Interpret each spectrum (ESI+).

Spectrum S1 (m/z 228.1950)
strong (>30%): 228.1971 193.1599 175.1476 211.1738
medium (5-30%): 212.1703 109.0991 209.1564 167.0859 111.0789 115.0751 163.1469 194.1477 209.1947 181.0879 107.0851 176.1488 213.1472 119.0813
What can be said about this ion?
Best ion formula, uncertain: C13H26NO2+. tR 2.5 min.

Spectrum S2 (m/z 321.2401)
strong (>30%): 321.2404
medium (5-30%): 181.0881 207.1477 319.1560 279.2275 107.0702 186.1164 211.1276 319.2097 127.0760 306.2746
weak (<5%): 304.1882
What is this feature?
Best ion formula, uncertain: C18H34NaO3+. This ion alone may not settle the call. tR 2.9 min.

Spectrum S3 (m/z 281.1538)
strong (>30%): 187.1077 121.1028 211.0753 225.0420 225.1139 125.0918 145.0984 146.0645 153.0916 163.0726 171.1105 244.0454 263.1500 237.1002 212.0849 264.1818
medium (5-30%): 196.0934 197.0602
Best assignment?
Best ion formula, uncertain: C19H21O2+. This spectrum alone may not be enough to confirm it. Much of the strong signal is not assigned to this ion. tR 2.6 min.

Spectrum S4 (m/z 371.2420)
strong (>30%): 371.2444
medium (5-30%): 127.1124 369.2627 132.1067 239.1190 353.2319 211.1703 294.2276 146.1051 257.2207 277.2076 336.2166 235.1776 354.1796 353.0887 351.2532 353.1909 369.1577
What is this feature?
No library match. No formula scored well. Losses from the precursor: H2O to 353.2319. Fragments with one fitting formula: 127.1124 C8H15O+. tR 2.7 min.

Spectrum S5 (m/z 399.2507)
strong (>30%): 299.1618 [C12H28O6P+] 399.2514 [C18H40O7P+ (precursor)] 296.2914
medium (5-30%): 300.1653 199.0717 [C6H16O5P+] 297.2955 343.1855 [C14H32O7P+ loss of C4H8] 201.0801 83.0843 [C6H11+] 143.0179 207.1369 [C13H19O2+] 267.1818
weak (<5%): 334.2868 101.0974 358.1635 397.2587 377.1436 357.1315
What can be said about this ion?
[M+H]+ of C18H39O7P; best candidate, uncertain: Tri(butoxyethyl)phosphate, CCCCOCCOP(=O)(OCCOCCCC)OCCOCCCC. tR 2.8 min.
Candidates for C18H39O7P [M+H]+, with the chance of each: Tri(butoxyethyl)phosphate, CCCCOCCOP(=O)(OCCOCCCC)OCCOCCCC, p=71%; tris[1-(2-methylpropoxy)ethyl] phosphate, CC(C)COC(C)OP(=O)(OC(C)OCC(C)C)OC(C)OCC(C)C, p=6%; none of these, p=23%

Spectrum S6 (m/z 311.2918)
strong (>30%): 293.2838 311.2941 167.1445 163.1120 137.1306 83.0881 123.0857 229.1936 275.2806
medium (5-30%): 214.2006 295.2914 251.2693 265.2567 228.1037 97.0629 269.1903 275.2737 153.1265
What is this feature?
Composition C20H39O2+; not identified further. This scan alone may not settle the call. Much of the strong signal is not assigned to this ion. tR 3.0 min.

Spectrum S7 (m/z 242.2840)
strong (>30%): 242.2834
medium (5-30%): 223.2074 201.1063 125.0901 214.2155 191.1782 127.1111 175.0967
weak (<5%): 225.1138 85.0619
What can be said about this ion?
Composition C16H36N+; not identified further. tR 2.7 min.

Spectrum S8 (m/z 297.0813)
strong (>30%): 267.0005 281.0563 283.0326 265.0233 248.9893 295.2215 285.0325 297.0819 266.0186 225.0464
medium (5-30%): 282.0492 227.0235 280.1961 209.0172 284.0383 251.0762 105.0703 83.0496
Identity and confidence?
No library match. No formula scored well. Losses from the precursor: CH2O2 to 251.0762. Fragments with one fitting formula: 105.0703 C8H9+. tR 2.7 min.

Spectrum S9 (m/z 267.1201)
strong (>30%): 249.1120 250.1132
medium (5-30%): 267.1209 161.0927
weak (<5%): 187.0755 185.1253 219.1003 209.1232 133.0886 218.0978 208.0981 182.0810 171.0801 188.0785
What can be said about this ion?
Best ion formula, uncertain: C12H20NaO5+. tR 2.2 min.

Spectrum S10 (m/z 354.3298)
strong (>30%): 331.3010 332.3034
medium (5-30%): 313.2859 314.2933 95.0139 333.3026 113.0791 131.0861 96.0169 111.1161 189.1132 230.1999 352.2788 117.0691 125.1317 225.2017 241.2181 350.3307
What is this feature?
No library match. No formula scored well. Fragments with one fitting formula: 131.0861 C10H11+, 125.1317 C9H17+, 111.1161 C8H15+, 95.0139 C5H3O2+. tR 2.9 min.

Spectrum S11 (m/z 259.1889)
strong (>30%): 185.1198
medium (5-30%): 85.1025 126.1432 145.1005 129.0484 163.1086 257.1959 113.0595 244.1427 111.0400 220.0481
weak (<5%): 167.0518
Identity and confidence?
Composition C14H27O4+; not identified further. This scan alone may not settle the call. Much of the strong signal is not assigned to this ion. tR 2.8 min.

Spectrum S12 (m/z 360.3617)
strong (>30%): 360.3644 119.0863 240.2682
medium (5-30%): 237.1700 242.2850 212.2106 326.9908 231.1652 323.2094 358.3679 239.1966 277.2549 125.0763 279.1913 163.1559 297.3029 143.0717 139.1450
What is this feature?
Composition C25H46N+; not identified further. tR 2.8 min.

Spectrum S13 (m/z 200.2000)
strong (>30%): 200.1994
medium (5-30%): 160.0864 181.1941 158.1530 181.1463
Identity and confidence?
Best ion formula, uncertain: C12H26NO+. This scan alone may not settle the call. tR 2.7 min.

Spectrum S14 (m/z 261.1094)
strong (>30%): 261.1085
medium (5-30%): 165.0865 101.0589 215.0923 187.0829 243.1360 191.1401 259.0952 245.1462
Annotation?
Best ion formula, uncertain: C13H18NaO4+. This ion alone may not settle the call. tR 2.5 min.

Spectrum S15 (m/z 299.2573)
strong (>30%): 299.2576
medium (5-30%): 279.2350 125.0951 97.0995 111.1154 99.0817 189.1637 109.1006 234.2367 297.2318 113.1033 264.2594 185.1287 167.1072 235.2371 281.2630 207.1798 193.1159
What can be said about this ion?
Likely formula C18H34O3 ([M+H]+, ion C18H35O3+). tR 2.9 min.

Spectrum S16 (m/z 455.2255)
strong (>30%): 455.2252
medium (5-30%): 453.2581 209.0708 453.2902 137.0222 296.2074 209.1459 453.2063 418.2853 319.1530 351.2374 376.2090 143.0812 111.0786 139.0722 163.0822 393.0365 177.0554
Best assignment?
Best ion formula, uncertain: C21H36NaO9+. This ion alone may not settle the call. tR 2.5 min.

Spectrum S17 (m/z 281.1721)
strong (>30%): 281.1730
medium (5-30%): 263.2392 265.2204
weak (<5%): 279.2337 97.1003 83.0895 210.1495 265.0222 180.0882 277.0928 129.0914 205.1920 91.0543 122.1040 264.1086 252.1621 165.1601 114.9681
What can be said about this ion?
Composition C14H26NaO4+; not identified further. This ion alone may not settle the call. tR 2.8 min.

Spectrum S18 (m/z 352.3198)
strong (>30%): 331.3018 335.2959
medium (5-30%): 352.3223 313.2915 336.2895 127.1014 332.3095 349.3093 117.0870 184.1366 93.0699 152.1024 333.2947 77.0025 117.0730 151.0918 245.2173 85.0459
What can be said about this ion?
Best ion formula, uncertain: C22H42NO2+. This scan alone may not settle the call. Much of the strong signal is not assigned to this ion. tR 3.0 min.

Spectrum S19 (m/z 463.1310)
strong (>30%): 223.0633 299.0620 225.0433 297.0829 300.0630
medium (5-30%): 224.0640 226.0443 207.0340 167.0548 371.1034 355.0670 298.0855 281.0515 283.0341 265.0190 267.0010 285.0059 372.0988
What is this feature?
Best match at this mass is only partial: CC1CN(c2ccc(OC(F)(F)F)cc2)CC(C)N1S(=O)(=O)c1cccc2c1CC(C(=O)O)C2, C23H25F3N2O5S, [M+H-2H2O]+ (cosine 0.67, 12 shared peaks). No formula scored well. tR 2.9 min.

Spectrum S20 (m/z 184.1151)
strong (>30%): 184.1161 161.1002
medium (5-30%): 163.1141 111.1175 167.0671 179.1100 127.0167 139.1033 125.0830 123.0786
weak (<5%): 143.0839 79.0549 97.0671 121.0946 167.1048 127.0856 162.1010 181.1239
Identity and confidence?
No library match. No formula scored well. Fragments with one fitting formula: 111.1175 C8H15+, 79.0549 C6H7+. tR 2.4 min.

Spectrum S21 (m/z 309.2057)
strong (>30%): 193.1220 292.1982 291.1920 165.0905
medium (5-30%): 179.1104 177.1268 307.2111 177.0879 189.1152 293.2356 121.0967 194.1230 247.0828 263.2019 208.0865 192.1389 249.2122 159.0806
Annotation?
Likely formula C18H28O4 ([M+H]+, ion C18H29O4+). tR 2.7 min.

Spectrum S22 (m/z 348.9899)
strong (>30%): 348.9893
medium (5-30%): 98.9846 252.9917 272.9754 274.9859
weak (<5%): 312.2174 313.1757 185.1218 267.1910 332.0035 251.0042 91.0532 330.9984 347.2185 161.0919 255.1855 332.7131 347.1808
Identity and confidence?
Best ion formula, uncertain: C9H18Cl3NaO4P+. This ion alone may not settle the call. tR 2.6 min.

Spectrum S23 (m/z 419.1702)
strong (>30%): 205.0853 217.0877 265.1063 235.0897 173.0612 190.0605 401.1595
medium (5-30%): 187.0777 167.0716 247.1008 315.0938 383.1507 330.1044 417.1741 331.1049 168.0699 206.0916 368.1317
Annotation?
Best ion formula, uncertain: C22H27O8+. This scan alone may not settle the call. tR 2.3 min.

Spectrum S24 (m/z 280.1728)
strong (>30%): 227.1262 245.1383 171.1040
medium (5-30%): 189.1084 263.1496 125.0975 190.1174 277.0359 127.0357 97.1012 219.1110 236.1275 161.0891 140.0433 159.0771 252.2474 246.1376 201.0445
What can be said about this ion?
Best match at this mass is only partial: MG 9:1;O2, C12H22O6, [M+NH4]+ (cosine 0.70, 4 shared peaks). No formula scored well. Losses from the precursor: C3H9NO2 to 189.1084. Fragments with one fitting formula: 97.1012 C7H13+. tR 2.3 min.

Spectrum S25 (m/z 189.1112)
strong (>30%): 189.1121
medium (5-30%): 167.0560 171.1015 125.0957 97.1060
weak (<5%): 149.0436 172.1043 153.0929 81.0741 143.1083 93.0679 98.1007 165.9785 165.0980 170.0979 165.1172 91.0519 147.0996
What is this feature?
Likely formula C9H16O4 ([M+H]+, ion C9H17O4+). tR 2.3 min.

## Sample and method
MS platform: maXis
Run type: blank
Title: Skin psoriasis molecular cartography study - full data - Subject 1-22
Tags: Skin, Psoriasis
Accession: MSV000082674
